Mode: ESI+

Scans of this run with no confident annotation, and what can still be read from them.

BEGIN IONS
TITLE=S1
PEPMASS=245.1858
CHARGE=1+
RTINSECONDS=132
71.0494 6 C4H7O+
86.0965 100 C5H12N+
87.0998 6
93.0699 8 C7H9+
95.0491 47 C6H7O+
95.0855 8 C7H11+
99.0440 83 C5H7O2+
109.0649 32 C7H9O+
123.0806 7 C8H11O+
124.0873 6
133.1013 16 C10H13+
135.0806 46 C9H11O+
151.1118 22 C10H15O+
153.0911 44 C9H13O2+
169.1223 37 C10H17O2+
175.1118 17
193.1227 33
211.1330 48
END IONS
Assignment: [M+H]+ of C12H24N2O3; a weak lead is Leucylleucine, CC(C)CC(N)C(=O)NC(CC(C)C)C(=O)O or something close to it. Class: Carboxylic acids and derivatives. Estimated probability 0.62.
Possible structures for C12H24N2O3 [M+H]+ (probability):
- H-Leu-Ile-OH, CCC(C)C(NC(=O)C(N)CC(C)C)C(=O)O: 6%
- Leucylleucine, CC(C)CC(N)C(=O)NC(CC(C)C)C(=O)O: 5%
- something else: 89%

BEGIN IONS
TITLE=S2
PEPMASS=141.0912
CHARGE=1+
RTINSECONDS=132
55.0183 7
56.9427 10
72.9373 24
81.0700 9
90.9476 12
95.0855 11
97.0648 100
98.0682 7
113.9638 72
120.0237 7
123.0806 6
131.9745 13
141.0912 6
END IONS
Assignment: The ion is C8H13O2+.

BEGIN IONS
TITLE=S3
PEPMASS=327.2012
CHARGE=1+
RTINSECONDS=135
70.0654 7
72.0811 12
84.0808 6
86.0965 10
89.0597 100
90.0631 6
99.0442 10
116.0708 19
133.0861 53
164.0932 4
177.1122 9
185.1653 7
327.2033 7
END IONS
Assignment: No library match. No confident formula. Low-mass fragments fit 133.0861 C6H13O3+, 116.0708 C5H10NO2+, 99.0442 C5H7O2+, 89.0597 C4H9O2+, 86.0965 C5H12N+, 84.0808 C5H10N+, 72.0811 C4H10N+, 70.0654 C4H8N+. Possible markers: 133.0861 (polyethylene glycol unit), 89.0597 (polyethylene glycol unit).

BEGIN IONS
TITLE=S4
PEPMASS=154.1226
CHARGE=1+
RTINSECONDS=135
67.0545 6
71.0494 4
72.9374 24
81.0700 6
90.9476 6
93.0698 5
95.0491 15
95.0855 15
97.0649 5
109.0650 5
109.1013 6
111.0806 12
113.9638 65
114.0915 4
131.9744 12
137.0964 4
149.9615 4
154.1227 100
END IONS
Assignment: The ion is C9H16NO+.

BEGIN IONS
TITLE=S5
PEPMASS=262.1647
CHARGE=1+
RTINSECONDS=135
70.0654 18 C4H8N+
81.0700 27 C6H9+
101.0597 14 C5H9O2+
116.0707 100 C5H10NO2+
120.0809 86 C8H10N+
123.0807 16 C8H11O+
157.0760 34
167.1067 27 C10H15O2+
175.0867 15
179.1067 17 C11H15O2+
183.1380 14 C11H19O2+
191.1068 17 C12H15O2+
197.1176 19 C11H17O3+
209.1174 53 C12H17O3+
227.0219 20
227.1276 22 C12H19O4+
229.0013 31
245.1384 30 C12H21O5+
END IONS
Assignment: Ion formula probably C12H24NO5+. Estimated probability 0.59.

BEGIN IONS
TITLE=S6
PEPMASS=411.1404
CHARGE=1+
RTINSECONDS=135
58.0656 9 C3H8N+
70.0654 17 C4H8N+
72.0810 6 C4H10N+
74.0602 9 C3H8NO+
86.0601 21 C4H8NO+
102.0372 6 C4H8NS+
114.0914 55 C6H12NO+
161.0419 39 C10H9S+
176.0531 5 C10H10NS+
190.9986 28 C10H7S2+
193.0144 35 C10H9S2+
202.0689 11 C12H12NS+
280.0459 10 C13H14NO2S2+
292.1364 80 C16H22NO2S+
293.1397 15
324.1085 14 C16H22NO2S2+
367.1508 16 C18H27N2O2S2+
411.1405 100 C19H27N2O4S2+ precursor
END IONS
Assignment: Ion C19H27N2O4S2+, likely [M+H]+ of C19H26N2O4S2; structure open. Estimated probability 0.78.

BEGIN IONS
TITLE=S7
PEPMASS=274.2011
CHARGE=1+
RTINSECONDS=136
84.0809 11
86.0965 12
88.0758 11
89.1073 11
95.0491 47 C6H7O+
99.0440 22 C5H7O2+
109.0649 16 C7H9O+
111.0806 12 C7H11O+
151.1117 16
153.0911 100
155.0702 11
169.1224 11 C10H17O2+
179.0706 16
211.1330 47 C12H19O3+
216.1597 18 C11H22NO3+
241.1070 13
241.1434 14
274.2008 13 C14H28NO4+ precursor
END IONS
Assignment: Ion formula probably C14H28NO4+. Estimated probability 0.69.

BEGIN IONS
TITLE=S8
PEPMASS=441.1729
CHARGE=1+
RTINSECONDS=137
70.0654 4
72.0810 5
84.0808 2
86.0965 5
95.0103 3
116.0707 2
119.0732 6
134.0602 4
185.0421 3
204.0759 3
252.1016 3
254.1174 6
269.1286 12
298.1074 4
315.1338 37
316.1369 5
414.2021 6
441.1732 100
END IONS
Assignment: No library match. No confident formula. Low-mass fragments fit 116.0707 C5H10NO2+, 86.0965 C5H12N+, 84.0808 C5H10N+, 72.0810 C4H10N+, 70.0654 C4H8N+.

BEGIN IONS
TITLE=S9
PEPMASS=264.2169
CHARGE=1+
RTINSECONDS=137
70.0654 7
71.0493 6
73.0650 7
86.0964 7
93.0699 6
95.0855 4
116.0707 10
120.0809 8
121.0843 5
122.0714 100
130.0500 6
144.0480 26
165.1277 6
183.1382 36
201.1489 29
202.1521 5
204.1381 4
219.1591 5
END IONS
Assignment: Ion formula probably C13H30NO4+. This scan alone may not settle the call.

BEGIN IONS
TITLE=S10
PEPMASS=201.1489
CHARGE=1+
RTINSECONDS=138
71.0494 63 C4H7O+
73.0650 55 C4H9O+
81.0700 21 C6H9+
85.0648 19 C5H9O+
93.0699 37 C7H9+
95.0855 65 C7H11+
97.0648 100 C6H9O+
99.0440 28 C5H7O2+
99.0805 75 C6H11O+
131.9745 29
137.0964 14 C9H13O+
137.1328 25 C10H17+
153.1272 15 C10H17O+
159.9694 14
165.0913 14
165.1274 20 C11H17O+
183.1018 17
183.1382 49 C11H19O2+
END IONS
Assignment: Ion C11H21O3+, likely [M+H]+ of C11H20O3; structure open. Estimated probability 0.86.

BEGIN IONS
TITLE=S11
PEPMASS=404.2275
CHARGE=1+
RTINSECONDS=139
85.0285 64 C4H5O2+
86.0965 6
87.0441 40 C4H7O2+
89.0598 7 C4H9O2+
109.1013 9 C8H13+
113.0599 6 C6H9O2+
121.1012 6 C9H13+
123.1170 100 C9H15+
124.1204 8
147.1172 15 C11H15+
149.0963 11 C10H13O+
167.0704 13 C9H11O3+
189.1277 19 C13H17O+
207.1382 52 C13H19O2+
208.1416 6
209.0814 6 C11H13O4+
225.1486 7 C13H21O3+
227.0917 6 C11H15O5+
END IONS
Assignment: [M+NH4]+ of C19H30O8; a weak lead is CC(=O)C=C(O)C1=C(C)CC(OC2OC(CO)C(O)C(O)C2O)CC1(C)C or something close to it. Class: Prenol lipids. Estimated probability 0.51.
Possible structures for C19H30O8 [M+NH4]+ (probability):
- CC(=O)C=C(O)C1=C(C)CC(OC2OC(CO)C(O)C(O)C2O)CC1(C)C: 30%
- CC(=O)C=CC12OC1(C)CC(OC1OC(CO)C(O)C(O)C1O)CC2(C)C: 5%
- Citroside A, CC(=O)C=C=C1C(C)(C)CC(O)CC1(C)OC1OC(CO)C(O)C(O)C1O: 4%
- something else: 61%

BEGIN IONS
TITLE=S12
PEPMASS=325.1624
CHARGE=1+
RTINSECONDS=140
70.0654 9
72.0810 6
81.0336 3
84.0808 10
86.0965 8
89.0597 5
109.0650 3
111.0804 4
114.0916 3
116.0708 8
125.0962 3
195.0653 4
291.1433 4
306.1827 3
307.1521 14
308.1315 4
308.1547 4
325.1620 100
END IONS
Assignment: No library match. No confident formula. Losses from the precursor: H2O to 307.1521. Low-mass fragments fit 125.0962 C8H13O+, 116.0708 C5H10NO2+, 114.0916 C6H12NO+, 111.0804 C7H11O+, 109.0650 C7H9O+, 89.0597 C4H9O2+, 86.0965 C5H12N+, 84.0808 C5H10N+, 81.0336 C5H5O+, 72.0810 C4H10N+, 70.0654 C4H8N+. Possible markers: 89.0597 (polyethylene glycol unit), 86.0965 (leucine or isoleucine immonium), 84.0808 (lysine or pipecolate immonium).

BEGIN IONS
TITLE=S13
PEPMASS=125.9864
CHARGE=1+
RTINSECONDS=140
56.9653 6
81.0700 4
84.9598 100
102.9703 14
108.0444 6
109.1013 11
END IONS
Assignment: Likely calcium adduct ion: CaC3H4NO2+. Estimated probability 0.65.

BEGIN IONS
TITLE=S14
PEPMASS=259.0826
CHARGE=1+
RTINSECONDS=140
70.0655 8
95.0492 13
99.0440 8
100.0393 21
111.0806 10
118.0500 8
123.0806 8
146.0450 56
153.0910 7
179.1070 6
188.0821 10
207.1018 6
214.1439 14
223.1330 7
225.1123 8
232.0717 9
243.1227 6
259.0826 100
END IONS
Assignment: Ion formula probably C12H11N4O3+. This spectrum alone may not be enough to confirm it.

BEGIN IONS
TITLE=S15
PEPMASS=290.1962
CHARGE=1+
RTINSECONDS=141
70.0655 24 C4H8N+
86.0236 12 C3H4NO2+
99.0441 17 C5H7O2+
101.0598 12 C5H9O2+
112.0870 12
130.0501 100 C5H8NO3+
131.0531 17
132.0293 17 C4H6NO4+
135.0807 11 C9H11O+
169.0861 20
170.0965 12
176.0557 35 C6H10NO5+
195.1020 14 C11H15O3+
209.1539 16 C13H21O2+
227.0847 21
237.1122 19
245.0957 15
290.1964 19 C14H28NO5+ precursor
END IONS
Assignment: Ion formula probably C14H28NO5+. Estimated probability 0.56.

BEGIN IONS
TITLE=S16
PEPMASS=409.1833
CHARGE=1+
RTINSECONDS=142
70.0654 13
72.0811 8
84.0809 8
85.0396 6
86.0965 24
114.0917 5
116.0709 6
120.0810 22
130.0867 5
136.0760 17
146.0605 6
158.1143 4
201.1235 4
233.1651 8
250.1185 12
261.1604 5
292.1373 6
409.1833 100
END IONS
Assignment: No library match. No confident formula. Low-mass fragments fit 136.0760 C8H10NO+, 130.0867 C6H12NO2+, 120.0810 C8H10N+, 116.0709 C5H10NO2+, 114.0917 C6H12NO+, 86.0965 C5H12N+, 85.0396 C3H5N2O+, 84.0809 C5H10N+, 72.0811 C4H10N+, 70.0654 C4H8N+. Possible markers: 136.0760 (tyrosine immonium), 120.0810 (phenylalanine immonium), 86.0965 (leucine or isoleucine immonium).

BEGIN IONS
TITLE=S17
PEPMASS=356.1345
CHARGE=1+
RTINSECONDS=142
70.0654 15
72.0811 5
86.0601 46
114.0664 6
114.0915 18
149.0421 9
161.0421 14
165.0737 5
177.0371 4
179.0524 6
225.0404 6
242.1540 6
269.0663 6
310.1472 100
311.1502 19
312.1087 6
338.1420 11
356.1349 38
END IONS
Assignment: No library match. Ranked ion formulas (unconfirmed): C17H26NO3S2+, score 0.82. The first would be C17H25NO3S2 as [M+H]+. If C17H26NO3S2+: main product ions: 312.1087 C15H22NO2S2+, 310.1472 C16H24NO3S+, 269.0663 C13H17O2S2+, 242.1540 C16H20NO+, 225.0404 C11H13OS2+, 179.0524 C10H11OS+, 177.0371 C10H9OS+, 165.0737 C10H13S+, 161.0421 C10H9S+, 149.0421 C9H9S+, 114.0915 C6H12NO+, 86.0601 C4H8NO+, 72.0811 C4H10N+, 70.0654 C4H8N+.

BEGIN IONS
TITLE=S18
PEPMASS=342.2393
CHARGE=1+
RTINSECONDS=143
70.0654 19 C4H8N+
72.0810 6 C4H10N+
84.0809 5 C5H10N+
86.0965 99 C5H12N+
87.0998 5
89.0597 4
116.0707 100 C5H10NO2+
117.0742 5
133.0861 5
199.1809 47 C11H23N2O+
227.1753 19 C12H23N2O2+
301.0728 10
END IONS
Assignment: [M+H]+ of C17H31N3O4; a weak lead is Ile-Ile-Pro, CCC(C)C(N)C(=O)NC(C(=O)N1CCCC1C(=O)O)C(C)CC or something close to it. Class: Carboxylic acids and derivatives. Estimated probability 0.52.
Possible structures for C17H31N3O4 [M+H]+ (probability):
- Ile-Ile-Pro, CCC(C)C(N)C(=O)NC(C(=O)N1CCCC1C(=O)O)C(C)CC: 25%
- Ile-Leu-Pro, CCC(C)C(N)C(=O)NC(CC(C)C)C(=O)N1CCCC1C(=O)O: 8%
- Leu-Ile-Pro, CCC(C)C(NC(=O)C(N)CC(C)C)C(=O)N1CCCC1C(=O)O: 5%
- Leu-Leu-Pro, CC(C)CC(N)C(=O)NC(CC(C)C)C(=O)N1CCCC1C(=O)O: 5%
- something else: 57%

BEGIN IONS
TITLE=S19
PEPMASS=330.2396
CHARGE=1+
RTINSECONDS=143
70.0656 9 C4H8N+
72.0811 57 C4H10N+
84.0810 12 C5H10N+
85.0286 5 C4H5O2+
86.0965 100 C5H12N+
87.1000 8
107.0857 5 C8H11+
116.0710 6 C5H10NO2+
129.1029 5 C6H13N2O+
130.0504 5 C5H8NO3+
149.0602 15 C9H9O2+
152.0710 12 C8H10NO2+
172.1335 14 C9H18NO2+
185.1651 60 C10H21N2O+
186.1689 11
191.1075 6
213.1506 5
213.1599 26 C11H21N2O2+
END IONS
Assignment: Ion C16H32N3O4+, likely [M+H]+ of C16H31N3O4; structure open. Estimated probability 0.94.
Possible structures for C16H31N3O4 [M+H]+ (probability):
- Leu-Val-Val, CC(C)CC(N)C(=O)NC(C(=O)NC(C(=O)O)C(C)C)C(C)C: 11%
- Ile-Val-Val, CCC(C)C(N)C(=O)NC(C(=O)NC(C(=O)O)C(C)C)C(C)C: 5%
- Val-Ile-Val, CCC(C)C(NC(=O)C(N)C(C)C)C(=O)NC(C(=O)O)C(C)C: 5%
- Val-Leu-Val, CC(C)CC(NC(=O)C(N)C(C)C)C(=O)NC(C(=O)O)C(C)C: 3%
- something else: 76%

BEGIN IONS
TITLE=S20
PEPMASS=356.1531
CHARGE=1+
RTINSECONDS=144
70.0654 14 C4H8N+
72.0812 9 C4H10N+
84.0810 8 C5H10N+
86.0601 45 C4H8NO+
86.0966 9 C5H12N+
95.0856 5 C7H11+
113.0964 5 C7H13O+
114.0665 6
114.0915 15 C6H12NO+
116.0708 7 C5H10NO2+
120.0811 5 C8H10N+
149.0424 7 C9H9S+
161.0422 8 C10H9S+
179.0528 5 C10H11OS+
310.1471 100 C16H24NO3S+
311.1503 20
338.1420 9 C17H24NO4S+
356.1537 16 C17H26NO5S+ precursor
END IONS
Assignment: Ion formula probably C17H26NO5S+. Estimated probability 0.58.

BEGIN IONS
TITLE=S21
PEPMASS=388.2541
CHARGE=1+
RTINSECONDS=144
89.0597 100 C4H9O2+ (*CCOCCO)
90.0631 5
133.0862 56 C6H13O3+ (*CCOCCOCCO)
177.1123 11 C8H17O4+ (*CCOCCOCCOCCO)
371.2274 12 C16H35O9+
END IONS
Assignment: Likely Octaethylene glycol, OCCOCCOCCOCCOCCOCCOCCOCCO (C16H34O9, [M+NH4]+). Class: Organooxygen compounds. Estimated probability 0.90.
Possible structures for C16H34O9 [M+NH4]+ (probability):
- Octaethylene glycol, OCCOCCOCCOCCOCCOCCOCCOCCO: 90%
- something else: 10%

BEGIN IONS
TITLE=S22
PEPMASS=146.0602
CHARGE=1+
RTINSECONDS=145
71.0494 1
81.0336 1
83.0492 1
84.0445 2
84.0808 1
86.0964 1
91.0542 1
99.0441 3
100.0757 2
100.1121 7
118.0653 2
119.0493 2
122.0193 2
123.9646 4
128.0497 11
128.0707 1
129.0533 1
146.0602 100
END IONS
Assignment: The ion is C9H8NO+.

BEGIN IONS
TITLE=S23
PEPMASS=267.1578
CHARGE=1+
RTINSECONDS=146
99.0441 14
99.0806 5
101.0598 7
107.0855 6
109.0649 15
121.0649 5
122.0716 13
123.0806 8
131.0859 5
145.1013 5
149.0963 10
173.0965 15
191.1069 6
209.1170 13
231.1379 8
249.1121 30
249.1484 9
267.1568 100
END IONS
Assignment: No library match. No confident formula. Losses from the precursor: H2O to 249.1484, 2 H2O to 231.1379. Low-mass fragments fit 149.0963 C10H13O+, 145.1013 C11H13+, 131.0859 C10H11+, 123.0806 C8H11O+, 122.0716 C6H8N3+, 121.0649 C8H9O+, 109.0649 C7H9O+, 107.0855 C8H11+, 101.0598 C5H9O2+, 99.0806 C6H11O+, 99.0441 C5H7O2+.

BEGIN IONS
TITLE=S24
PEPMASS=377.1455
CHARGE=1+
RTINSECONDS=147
57.0340 9 C3H5O+
69.0338 16 C4H5O+
70.0654 11 C4H8N+
71.0494 7 C4H7O+
72.0811 11 C4H10N+
81.0336 5 C5H5O+
84.0808 8 C5H10N+
86.0966 15 C5H12N+
99.0441 11 C5H7O2+
116.0707 19 C5H10NO2+
120.0810 12 C8H10N+
172.0869 13 C10H10N3+
181.0860 29 C10H13O3+
186.1237 8 C8H16N3O2+
216.0770 7 C11H10N3O2+
243.0876 100 C12H11N4O2+
244.0911 11
377.1455 71 C17H21N4O6+ precursor
END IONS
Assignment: Tentatively Riboflavin, Cc1cc2nc3c(=O)[nH]c(=O)nc-3n(CC(O)C(O)C(O)CO)c2cc1C (C17H20N4O6, [M+H]+). Class: Pteridines and derivatives. Estimated probability 0.69.
Possible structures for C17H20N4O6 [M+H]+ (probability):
- Riboflavin, Cc1cc2nc3c(=O)[nH]c(=O)nc-3n(CC(O)C(O)C(O)CO)c2cc1C: 69%
- Cc1cc2nc3[nH]c(=O)n(CC(O)C(O)C(O)CO)c(=O)c3nc2cc1C: 11%
- Cc1cc2nc(-c3nnco3)c(=O)n(CC(O)C(O)C(O)CO)c2cc1C: 7%
- Cc1cccc2c1nc1c(=O)n(C)c(=O)nc-1n2CC(O)C(O)C(O)CO: 4%
- something else: 9%

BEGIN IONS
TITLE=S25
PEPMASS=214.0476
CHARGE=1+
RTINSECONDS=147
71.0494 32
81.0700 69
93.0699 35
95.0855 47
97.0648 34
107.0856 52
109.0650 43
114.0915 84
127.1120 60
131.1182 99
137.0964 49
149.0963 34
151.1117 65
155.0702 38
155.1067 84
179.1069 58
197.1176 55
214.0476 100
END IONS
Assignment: The ion is C10H9NNaO3+. This ion alone may not settle the call. Some main peaks are unassigned, so the spectrum may be mixed.
